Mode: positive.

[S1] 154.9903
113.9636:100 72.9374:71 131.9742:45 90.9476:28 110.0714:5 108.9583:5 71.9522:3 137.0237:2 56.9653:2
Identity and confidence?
Likely inorganic or metal-containing ion. (p = 0.80). Elutes at 109 s.

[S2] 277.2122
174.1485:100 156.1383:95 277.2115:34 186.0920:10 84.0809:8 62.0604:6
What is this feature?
Tentative composition C13H29N2O4+. (p = 0.66). Elutes at 109 s.
Assigned peaks: 277.2115 C13H29N2O4+ precursor; 174.1485 C9H20NO2+; 156.1383 C9H18NO+; 84.0809 C5H10N+; 62.0604 C2H8NO+

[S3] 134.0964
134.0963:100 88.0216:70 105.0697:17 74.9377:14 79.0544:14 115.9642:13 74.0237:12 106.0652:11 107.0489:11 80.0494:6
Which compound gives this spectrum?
Tentative composition C9H12N+. Possibly formed in the source. Elutes at 113 s.

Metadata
Species: Mus musculus
MS platform: Q Exactive
Strain: C57BL/6N
Time: pre sleep deprivation
Method: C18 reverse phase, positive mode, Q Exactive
Treatment: BBS (control)
Sleep: ad libitum
Latitude and longitude as deposited: 42.06 N, 87.67 W
Material: stool
Extract: methanol-water (1:1)
Dataset: ONR Primary - Stool
Tags: sleep, GNPS, ONR, Stool, Metabolomics
Accession: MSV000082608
